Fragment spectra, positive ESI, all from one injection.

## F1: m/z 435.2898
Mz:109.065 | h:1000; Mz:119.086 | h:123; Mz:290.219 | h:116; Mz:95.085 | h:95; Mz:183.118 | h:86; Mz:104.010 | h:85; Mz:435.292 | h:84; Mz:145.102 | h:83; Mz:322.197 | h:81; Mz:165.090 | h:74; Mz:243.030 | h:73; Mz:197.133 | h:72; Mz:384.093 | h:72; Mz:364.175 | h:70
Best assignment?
Best ion formula, uncertain: C29H39O3+. Estimated probability 0.74. Eluted at 6.9 min.
Possible structures for C29H38O3 [M+H]+ (probability): CC1CC2=CC(=O)CCC2(C)C2C(C)CC3(C)C(OC(=O)Cc4ccccc4)CCC3C12 (13%) | CC(COC(=O)c1ccccc1)C1CCC2C3CCC4=CC(=O)CCC4(C)C3CCC12C (10%) | COC(=O)C(Cc1ccccc1)C1CCC2C3CCC4CC(=O)C=CC4(C)C3CCC12C (8%) | CC(C)C1CCC2C3CCC4=CC(=O)CCC4(C)C3CC(OC(=O)c3ccccc3)C12C (7%) | Testosterone phenylbutyrate, CC12CCC(=O)C=C1CCC1C2CCC2(C)C(OC(=O)CCCc3ccccc3)CCC12 (7%) | something else (55%)

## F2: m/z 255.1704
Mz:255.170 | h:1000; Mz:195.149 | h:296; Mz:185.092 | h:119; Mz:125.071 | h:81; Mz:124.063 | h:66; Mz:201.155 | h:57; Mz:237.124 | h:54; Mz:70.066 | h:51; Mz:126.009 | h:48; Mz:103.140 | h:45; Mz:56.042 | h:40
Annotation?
Mass differences fit C2H4O2 to 195.149. Best ion formula, uncertain: C13H23N2O3+. Estimated probability 0.66. Eluted at 0.5 min.

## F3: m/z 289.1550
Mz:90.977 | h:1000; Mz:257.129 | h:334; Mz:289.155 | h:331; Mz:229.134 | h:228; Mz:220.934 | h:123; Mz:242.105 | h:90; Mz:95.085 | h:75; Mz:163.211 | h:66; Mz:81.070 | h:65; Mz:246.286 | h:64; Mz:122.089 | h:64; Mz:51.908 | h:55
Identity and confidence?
Mass differences fit CH4O to 257.129, C2H4O2 to 229.134. Small ions: 95.085 C7H11+, 81.070 C6H9+. Formula: undetermined. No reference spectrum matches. Eluted at 4.1 min.

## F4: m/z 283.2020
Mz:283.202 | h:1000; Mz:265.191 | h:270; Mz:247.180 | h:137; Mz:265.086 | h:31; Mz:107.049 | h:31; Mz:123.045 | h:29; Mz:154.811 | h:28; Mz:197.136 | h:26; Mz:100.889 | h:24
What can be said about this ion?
Mass differences fit H2O to 265.191. Best ion formula, uncertain: C15H27N2O3+. Estimated probability 0.68. Eluted at 3.0 min.

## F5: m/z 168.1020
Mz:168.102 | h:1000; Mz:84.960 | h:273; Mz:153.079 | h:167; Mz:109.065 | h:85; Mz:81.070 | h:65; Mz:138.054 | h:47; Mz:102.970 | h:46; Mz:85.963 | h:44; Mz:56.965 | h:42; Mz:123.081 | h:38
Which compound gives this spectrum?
Mass differences fit CH3NO to 123.081. Ion C9H14NO2+, likely [M+H]+ of C9H13NO2; structure open. Eluted at 4.0 min.

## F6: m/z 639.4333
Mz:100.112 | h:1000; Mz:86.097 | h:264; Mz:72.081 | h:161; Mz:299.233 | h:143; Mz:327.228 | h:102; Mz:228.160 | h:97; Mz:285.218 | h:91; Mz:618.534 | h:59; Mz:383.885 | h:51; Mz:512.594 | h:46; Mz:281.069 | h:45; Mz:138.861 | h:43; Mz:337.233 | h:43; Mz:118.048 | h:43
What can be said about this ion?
Ion C33H59N4O8+, likely [M+H]+ of C33H58N4O8; structure open. Class: Peptidomimetics. This scan alone may not settle the call. Estimated probability 0.86. Eluted at 7.4 min.
Possible structures for C33H58N4O8 [M+H]+ (probability): Sporidesmolide-I, CC(C)CC1N=C(O)C(C(C)C)N=C(O)C(C(C)C)OC(=O)C(CC(C)C)N(C)C(=O)C(C(C)C)N=C(O)C(C(C)C)OC1=O (27%) | CC(C)CC1NC(=O)C(C(C)C)NC(=O)CC(C)COC(=O)C(CC(C)C)N(C)C(=O)C(C(C)C)NC(=O)C(C(C)C)OC1=O (12%) | something else (61%)

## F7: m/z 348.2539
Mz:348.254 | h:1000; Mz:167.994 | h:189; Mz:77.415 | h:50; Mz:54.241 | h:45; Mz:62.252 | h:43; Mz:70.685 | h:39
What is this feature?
Best ion formula, uncertain: C21H34NO3+. This scan alone may not settle the call. Eluted at 4.3 min.

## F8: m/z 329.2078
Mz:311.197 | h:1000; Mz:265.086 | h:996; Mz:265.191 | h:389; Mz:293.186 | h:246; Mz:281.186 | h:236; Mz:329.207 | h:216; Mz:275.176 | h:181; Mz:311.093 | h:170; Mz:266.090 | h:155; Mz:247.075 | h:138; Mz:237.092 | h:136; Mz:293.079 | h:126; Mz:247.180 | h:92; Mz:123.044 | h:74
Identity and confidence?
Mass differences fit H2O to 311.197, 2 H2O to 293.186, 3 H2O to 275.176, CH2O2 + H2O to 265.191. Best ion formula, uncertain: C16H29N2O5+. Estimated probability 0.53. Eluted at 2.7 min.

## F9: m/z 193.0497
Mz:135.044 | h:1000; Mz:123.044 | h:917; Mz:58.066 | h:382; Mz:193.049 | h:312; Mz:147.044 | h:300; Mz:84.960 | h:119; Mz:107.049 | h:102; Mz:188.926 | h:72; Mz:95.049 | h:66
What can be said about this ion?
Mass differences fit CH2O2 to 147.044, C3H2O3 to 107.049. Peaks explained: 147.044 C9H7O2+, 135.044 C8H7O2+, 123.044 C7H7O2+, 107.049 C7H7O+, 95.049 C6H7O+. Ion C10H9O4+, likely [M+H]+ of C10H8O4; structure open. Estimated probability 0.89. Eluted at 1.7 min.

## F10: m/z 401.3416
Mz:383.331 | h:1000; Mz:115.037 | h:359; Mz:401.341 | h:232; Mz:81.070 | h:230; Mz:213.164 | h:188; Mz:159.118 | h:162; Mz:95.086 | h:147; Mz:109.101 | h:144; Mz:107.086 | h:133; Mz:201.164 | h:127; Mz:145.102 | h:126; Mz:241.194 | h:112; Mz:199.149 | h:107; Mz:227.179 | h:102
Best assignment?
Mass differences fit H2O to 383.331. Best ion formula, uncertain: C27H45O2+. Class: Steroids and steroid derivatives. Estimated probability 0.88. Eluted at 6.0 min.
Possible structures for C27H44O2 [M+H]+ (probability): 27alpha-Hydroxy-8-dehydrocholesterol, CC(CO)CCCC(C)C1CCC2C3=C(CCC21C)C1(C)CCC(O)CC1=CC3 (14%) | cholesta-5,7-dien-3beta,25-diol, CC(CCCC(C)(C)O)C1CCC2C3=CC=C4CC(O)CCC4(C)C3CCC21C (7%) | cholesta-5,7-dien-3beta,24S-diol, CC(C)C(O)CCC(C)C1CCC2C3=CC=C4CC(O)CCC4(C)C3CCC21C (5%) | something else (74%)

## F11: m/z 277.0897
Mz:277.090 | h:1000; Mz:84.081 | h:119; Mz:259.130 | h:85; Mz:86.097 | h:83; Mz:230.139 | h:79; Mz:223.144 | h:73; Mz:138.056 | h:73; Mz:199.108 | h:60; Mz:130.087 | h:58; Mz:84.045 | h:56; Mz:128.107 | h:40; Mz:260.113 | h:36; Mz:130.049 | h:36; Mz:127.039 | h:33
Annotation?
Small ions: 138.056 C7H8NO2+, 86.097 C5H12N+, 84.081 C5H10N+. Formula: undetermined. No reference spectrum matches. Eluted at 0.3 min.

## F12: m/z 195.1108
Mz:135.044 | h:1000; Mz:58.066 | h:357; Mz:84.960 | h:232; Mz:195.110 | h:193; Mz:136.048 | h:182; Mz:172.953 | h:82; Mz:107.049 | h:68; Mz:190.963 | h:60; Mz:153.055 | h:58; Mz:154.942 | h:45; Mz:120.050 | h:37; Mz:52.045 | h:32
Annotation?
Best ion formula, uncertain: C8H16N2NaO2+. This ion alone may not settle the call. Eluted at 0.9 min.

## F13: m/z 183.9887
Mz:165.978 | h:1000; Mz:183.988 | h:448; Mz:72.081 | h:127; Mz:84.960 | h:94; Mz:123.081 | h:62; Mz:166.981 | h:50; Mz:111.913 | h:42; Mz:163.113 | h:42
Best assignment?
Reads as inorganic or metal-containing ion. Estimated probability 0.80. Eluted at 3.8 min.

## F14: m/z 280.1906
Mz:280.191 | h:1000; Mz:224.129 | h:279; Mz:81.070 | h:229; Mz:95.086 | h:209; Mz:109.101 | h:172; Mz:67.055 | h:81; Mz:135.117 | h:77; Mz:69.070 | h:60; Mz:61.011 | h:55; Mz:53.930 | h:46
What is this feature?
Mass differences fit C4H8 to 224.129. Best ion formula, uncertain: C16H26NO3+. This scan alone may not settle the call. Estimated probability 0.84. Eluted at 6.2 min.

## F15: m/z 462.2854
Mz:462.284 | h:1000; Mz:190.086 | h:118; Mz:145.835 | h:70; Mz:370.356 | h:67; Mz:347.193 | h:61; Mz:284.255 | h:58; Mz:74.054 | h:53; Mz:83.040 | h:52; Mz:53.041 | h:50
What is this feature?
Best ion formula, uncertain: C26H40NO6+. Eluted at 4.1 min.

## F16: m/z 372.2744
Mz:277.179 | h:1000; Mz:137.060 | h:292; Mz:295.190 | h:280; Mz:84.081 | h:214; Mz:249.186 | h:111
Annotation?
Fragments: 277.179 C17H25O3+, 137.060 C8H9O2+. Best ion formula, uncertain: C20H38NO5+. Estimated probability 0.62. Eluted at 5.8 min.

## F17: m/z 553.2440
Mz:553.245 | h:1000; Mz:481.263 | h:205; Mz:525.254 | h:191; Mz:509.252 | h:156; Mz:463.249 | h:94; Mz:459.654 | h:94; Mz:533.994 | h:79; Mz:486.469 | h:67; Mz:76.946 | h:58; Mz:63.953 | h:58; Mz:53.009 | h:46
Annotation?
Best ion formula, uncertain: C32H33N4O5+. This scan alone may not settle the call. Eluted at 7.5 min.

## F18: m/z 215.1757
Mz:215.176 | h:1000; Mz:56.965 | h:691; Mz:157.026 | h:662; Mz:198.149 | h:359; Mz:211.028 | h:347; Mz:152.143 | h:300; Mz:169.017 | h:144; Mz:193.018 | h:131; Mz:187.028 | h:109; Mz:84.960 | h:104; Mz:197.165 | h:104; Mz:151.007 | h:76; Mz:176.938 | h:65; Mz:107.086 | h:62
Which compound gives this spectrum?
Mass differences fit NH3 to 198.149, H2O to 197.165. Small ions: 152.143 C10H18N+, 107.086 C8H11+. Formula: undetermined. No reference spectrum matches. Eluted at 2.9 min.

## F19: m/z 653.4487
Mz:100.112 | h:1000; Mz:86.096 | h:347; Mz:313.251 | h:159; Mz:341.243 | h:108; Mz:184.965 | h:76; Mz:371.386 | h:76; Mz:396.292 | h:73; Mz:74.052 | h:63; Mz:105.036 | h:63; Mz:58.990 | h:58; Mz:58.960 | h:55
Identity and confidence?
Fragments: 341.243 C18H33N2O4+, 100.112 C6H14N+, 86.096 C5H12N+. Tentatively Sporidesmolide II, CCC(C)C1N=C(O)C(C(C)C)OC(=O)C(CC(C)C)N(C)C(=O)C(C(C)C)N=C(O)C(C(C)C)OC(=O)C(CC(C)C)N=C1O or a related isomer (C34H60N4O8, [M+H]+). Class: Peptidomimetics. Estimated probability 0.57. Eluted at 7.5 min.
Possible structures for C34H60N4O8 [M+H]+ (probability): Sporidesmolide II, CCC(C)C1N=C(O)C(C(C)C)OC(=O)C(CC(C)C)N(C)C(=O)C(C(C)C)N=C(O)C(C(C)C)OC(=O)C(CC(C)C)N=C1O (57%) | CC(C)CC1NC(=O)C(C(C)C)NC(=O)C(C(C)C)OC(=O)C(CC(C)C)N(C)C(=O)C(C(C)C)NC(=O)C(CC(C)C)OC1=O (8%) | something else (35%)

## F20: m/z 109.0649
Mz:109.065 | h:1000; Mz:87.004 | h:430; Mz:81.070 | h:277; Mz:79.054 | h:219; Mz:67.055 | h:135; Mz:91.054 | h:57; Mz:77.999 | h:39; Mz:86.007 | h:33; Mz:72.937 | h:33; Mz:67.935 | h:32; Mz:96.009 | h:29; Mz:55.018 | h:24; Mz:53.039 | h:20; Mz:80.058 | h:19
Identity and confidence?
Mass differences fit H2O to 91.054, CO to 81.070, CH2O to 79.054, C2H2O to 67.055. Fragments: 91.054 C7H7+, 81.070 C6H9+, 79.054 C6H7+, 67.055 C5H7+, 55.018 C3H3O+, 53.039 C4H5+. Composition C7H9O+; not identified further. Estimated probability 1.00. Eluted at 3.8 min.

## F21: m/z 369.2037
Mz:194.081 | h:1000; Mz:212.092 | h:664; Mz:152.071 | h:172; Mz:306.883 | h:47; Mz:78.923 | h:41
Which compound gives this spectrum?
Best ion formula, uncertain: C21H30NaO4+. This ion alone may not settle the call. Much of the strong signal is not assigned to this ion. Eluted at 3.5 min.

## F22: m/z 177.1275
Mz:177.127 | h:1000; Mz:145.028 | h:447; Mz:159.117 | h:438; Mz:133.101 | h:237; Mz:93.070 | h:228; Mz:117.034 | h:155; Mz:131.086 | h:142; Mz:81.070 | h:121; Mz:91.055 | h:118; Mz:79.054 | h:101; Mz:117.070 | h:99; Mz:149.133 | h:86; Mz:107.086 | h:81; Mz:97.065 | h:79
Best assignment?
Mass differences fit H2O to 159.117, CO to 149.133, C2H6O to 131.086. Composition C12H17O+; not identified further. Estimated probability 1.00. Eluted at 4.5 min.

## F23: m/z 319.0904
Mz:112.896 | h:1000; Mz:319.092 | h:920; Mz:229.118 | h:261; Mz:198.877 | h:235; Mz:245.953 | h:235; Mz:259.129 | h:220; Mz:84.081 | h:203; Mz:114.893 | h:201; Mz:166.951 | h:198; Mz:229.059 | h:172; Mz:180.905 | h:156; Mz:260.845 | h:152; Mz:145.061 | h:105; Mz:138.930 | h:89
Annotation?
Small ions: 145.061 C5H9N2O3+, 84.081 C5H10N+. Formula: undetermined. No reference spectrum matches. Eluted at 0.3 min.

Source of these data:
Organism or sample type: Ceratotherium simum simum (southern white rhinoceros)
Mass spectrometer: Q Exactive
Preparation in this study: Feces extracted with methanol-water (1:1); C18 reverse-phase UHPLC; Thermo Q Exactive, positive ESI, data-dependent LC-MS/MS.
Sample: extract: methanol-water (1:1); method: C18 reverse phase, positive ESI, Q Exactive; sex: female; material: feces; health: healthy
Title: SD Zoo - Rhino fecal samples 2019
